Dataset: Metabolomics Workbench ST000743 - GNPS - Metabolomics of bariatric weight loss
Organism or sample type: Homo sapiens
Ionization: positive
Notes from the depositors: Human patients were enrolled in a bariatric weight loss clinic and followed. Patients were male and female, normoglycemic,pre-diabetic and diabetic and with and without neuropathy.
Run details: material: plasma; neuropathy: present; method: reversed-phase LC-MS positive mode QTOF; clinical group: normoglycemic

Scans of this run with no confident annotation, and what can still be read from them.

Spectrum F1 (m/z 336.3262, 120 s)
55.057|4
67.057|3
69.073|5
81.073|3
89.064|3
95.086|5 (C7H11+)
123.129|3
133.100|5
147.112|4
151.097|7
161.132|3 (C12H17+ (C10H25NO lost))
175.147|3 (C13H19+ (C9H23NO lost))
205.199|4
219.210|3 (C16H27+ (C6H15NO lost))
233.232|3
301.285|14
319.298|60 (C22H39O+ (NH3 lost))
336.325|100 (C22H42NO+ precursor)
Call: Ion formula probably C22H42NO+.

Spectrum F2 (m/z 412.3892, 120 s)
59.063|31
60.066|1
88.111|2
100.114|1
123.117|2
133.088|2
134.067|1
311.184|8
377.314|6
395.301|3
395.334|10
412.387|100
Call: Fragments with one fitting formula: 123.117 C9H15+, 88.111 C5H14N+.

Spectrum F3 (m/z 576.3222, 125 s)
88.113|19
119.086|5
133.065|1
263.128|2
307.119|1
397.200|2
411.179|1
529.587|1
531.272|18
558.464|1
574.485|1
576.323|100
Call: Fragments with one fitting formula: 119.086 C9H11+, 88.113 C5H14N+.

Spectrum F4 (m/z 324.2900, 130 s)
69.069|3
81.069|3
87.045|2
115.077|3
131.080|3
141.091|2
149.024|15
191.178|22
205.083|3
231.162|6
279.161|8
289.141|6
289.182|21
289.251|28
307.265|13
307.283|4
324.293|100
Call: Losses from the precursor: NH3 to 307.265. Fragments with one fitting formula: 87.045 C4H7O2+.

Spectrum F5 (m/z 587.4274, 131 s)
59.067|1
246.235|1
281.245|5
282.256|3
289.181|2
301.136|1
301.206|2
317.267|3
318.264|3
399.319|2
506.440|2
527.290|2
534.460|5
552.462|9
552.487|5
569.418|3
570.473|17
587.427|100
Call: Losses from the precursor: H2O to 569.418.

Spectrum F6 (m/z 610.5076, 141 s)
277.217|8 (C18H29O2+)
279.231|29 (C18H31O2+)
295.226|5 (C18H31O3+)
297.245|3
315.252|7 (C18H35O4+)
328.222|3
389.344|4 (C26H45O2+)
391.353|3
391.368|4
403.356|23 (C27H47O2+)
461.369|4
525.374|12
539.443|7 (C36H59O3+ (H9NO3 lost))
546.364|3
557.457|38 (C36H61O4+ (2 H2O + NH3 lost))
575.466|100 (C36H63O5+ (H2O + NH3 lost))
593.475|97 (C36H65O6+ (NH3 lost))
610.500|41 (C36H68NO6+ precursor)
Call: C36H68NO6+; most likely C36H64O6 as [M+NH4]+. No structure assigned.

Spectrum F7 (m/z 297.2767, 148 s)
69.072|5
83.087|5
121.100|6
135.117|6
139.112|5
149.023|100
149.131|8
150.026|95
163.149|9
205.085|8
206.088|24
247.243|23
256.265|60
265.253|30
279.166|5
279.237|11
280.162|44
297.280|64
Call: No annotation.

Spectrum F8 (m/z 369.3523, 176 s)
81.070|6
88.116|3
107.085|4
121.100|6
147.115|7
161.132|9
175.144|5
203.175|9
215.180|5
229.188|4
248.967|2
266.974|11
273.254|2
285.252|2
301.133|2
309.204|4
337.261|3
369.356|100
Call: Fragments with one fitting formula: 161.132 C12H17+, 107.085 C8H11+, 81.070 C6H9+.

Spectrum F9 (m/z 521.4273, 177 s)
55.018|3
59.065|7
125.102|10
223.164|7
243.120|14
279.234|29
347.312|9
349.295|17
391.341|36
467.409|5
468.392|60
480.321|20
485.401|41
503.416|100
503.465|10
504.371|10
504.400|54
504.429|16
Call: Not annotated.

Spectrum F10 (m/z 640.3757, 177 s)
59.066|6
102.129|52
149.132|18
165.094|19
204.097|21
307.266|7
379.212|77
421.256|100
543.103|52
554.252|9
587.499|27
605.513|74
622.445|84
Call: Fragments with one fitting formula: 149.132 C11H17+, 102.129 C6H16N+.

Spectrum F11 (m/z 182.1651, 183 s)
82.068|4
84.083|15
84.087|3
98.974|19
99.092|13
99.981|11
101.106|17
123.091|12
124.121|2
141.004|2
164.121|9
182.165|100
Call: Ion formula probably C10H20N3+. The call may need more than this one scan.

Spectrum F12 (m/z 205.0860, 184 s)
65.043|4
119.087|4
121.029|12 (C7H5O2+ (C5H8O lost))
144.082|3
149.022|100 (C8H5O3+ (C4H8 lost))
186.995|2
188.094|6
205.088|10 (C12H13O3+ precursor)
Call: [M+H-H2O]+ of C12H14O4; best candidate, uncertain: Monobutyl phthalate, CCCCOC(=O)c1ccccc1C(=O)O. This scan alone may not settle the call.
Structure candidates for C12H14O4 [M+H-H2O]+, most likely first: Monobutyl phthalate, CCCCOC(=O)c1ccccc1C(=O)O, p=0.52; not listed, p=0.48

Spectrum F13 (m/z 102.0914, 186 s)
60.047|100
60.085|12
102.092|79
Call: Ion formula probably C5H12NO+.

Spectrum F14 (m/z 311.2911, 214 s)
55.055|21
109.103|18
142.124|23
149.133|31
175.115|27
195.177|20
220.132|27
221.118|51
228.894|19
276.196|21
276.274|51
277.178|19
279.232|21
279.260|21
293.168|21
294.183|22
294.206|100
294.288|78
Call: Fragments with one fitting formula: 55.055 C4H7+.

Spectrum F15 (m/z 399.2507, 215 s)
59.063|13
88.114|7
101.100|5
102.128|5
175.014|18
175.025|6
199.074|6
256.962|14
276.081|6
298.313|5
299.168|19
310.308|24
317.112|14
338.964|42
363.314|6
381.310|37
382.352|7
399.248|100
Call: Fragments with one fitting formula: 102.128 C6H16N+.

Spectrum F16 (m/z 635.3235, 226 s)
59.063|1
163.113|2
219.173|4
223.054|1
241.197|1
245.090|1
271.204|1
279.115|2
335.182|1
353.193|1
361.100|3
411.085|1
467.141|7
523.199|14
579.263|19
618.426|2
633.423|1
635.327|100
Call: Losses from the precursor: C4H8 to 579.263. Fragments with one fitting formula: 163.113 C11H15O+.

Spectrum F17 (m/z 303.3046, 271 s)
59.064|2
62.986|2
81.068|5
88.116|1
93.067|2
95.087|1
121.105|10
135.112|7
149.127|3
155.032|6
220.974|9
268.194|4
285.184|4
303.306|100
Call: Ion formula C22H39+; adduct and structure open. May be an in-source fragment.

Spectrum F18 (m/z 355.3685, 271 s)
69.071|2
97.102|2
135.117|2
303.304|11
321.315|18
338.341|100 (C22H44NO+ (NH3 lost))
355.369|5 (C22H47N2O+ precursor)
Call: Ion formula probably C22H47N2O+.

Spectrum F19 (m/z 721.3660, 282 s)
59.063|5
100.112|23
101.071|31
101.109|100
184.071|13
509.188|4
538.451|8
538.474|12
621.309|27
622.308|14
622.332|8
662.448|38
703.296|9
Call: Fragments with one fitting formula: 101.071 C4H9N2O+, 100.112 C6H14N+.

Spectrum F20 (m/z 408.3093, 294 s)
71.087|3
113.133|3
149.023|100 (C8H5O3+)
167.034|15 (C8H7O4+)
261.147|4
279.160|11 (C16H23O4+ (C8H19N lost))
391.285|68 (C24H39O4+ (NH3 lost))
408.311|2 (C24H42NO4+ precursor)
Call: C24H42NO4+; most likely C24H38O4 as [M+NH4]+. No structure assigned.
Structure candidates for C24H38O4 [M+NH4]+, most likely first: Bis(2-ethylhexyl) terephthalate, CCCCC(CC)COC(=O)c1ccc(C(=O)OCC(CC)CCCC)cc1, p=0.30; bis(2-ethylhexyl) benzene-1,3-dicarboxylate, CCCCC(CC)COC(=O)c1cccc(C(=O)OCC(CC)CCCC)c1, p=0.09; dioctyl benzene-1,4-dicarboxylate, CCCCCCCCOC(=O)c1ccc(C(=O)OCCCCCCCC)cc1, p=0.06; bis(6-methylheptyl) benzene-1,3-dicarboxylate, CC(C)CCCCCOC(=O)c1cccc(C(=O)OCCCCCC(C)C)c1, p=0.04; dioctyl benzene-1,3-dicarboxylate, CCCCCCCCOC(=O)c1cccc(C(=O)OCCCCCCCC)c1, p=0.04; not listed, p=0.47

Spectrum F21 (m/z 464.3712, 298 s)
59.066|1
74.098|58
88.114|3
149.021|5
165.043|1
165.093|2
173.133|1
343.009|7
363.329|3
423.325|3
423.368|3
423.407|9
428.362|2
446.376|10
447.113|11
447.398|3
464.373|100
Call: Ion formula probably C28H50NO4+. This scan alone may not settle the call.

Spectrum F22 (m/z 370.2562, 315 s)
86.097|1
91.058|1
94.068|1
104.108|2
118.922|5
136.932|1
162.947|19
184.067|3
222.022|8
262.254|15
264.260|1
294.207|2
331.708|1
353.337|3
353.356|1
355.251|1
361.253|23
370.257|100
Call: Fragments with one fitting formula: 104.108 C5H14NO+, 86.097 C5H12N+.

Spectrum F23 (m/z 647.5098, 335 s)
184.068|3
250.255|12
280.255|5
488.481|39 (C33H62NO+ (C2H10NO5P lost))
506.446|3
506.491|100 (C33H64NO2+ (C2H8NO4P lost))
586.452|11
591.363|4
629.513|18
630.550|2
647.513|88 (C35H72N2O6P+ precursor)
Call: Tentatively the lipid PE-Cer 33:1;O2 (C35H71N2O6P, [M+H]+).

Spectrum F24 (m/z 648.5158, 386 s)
135.109|2
277.224|2
285.232|3
337.273|100 (C21H37O3+)
339.285|13
507.508|3
613.484|76 (C39H65O5+ (H2O + NH3 lost))
631.449|2
631.490|26 (C39H67O6+ (NH3 lost))
648.521|73 (C39H70NO6+ precursor)
Call: Ion formula probably C39H70NO6+.

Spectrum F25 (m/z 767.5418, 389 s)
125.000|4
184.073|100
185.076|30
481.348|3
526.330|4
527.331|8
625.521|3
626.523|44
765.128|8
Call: Ion formula C43H77NO8P+; adduct and structure open. The selected precursor is its M+1 isotope peak.
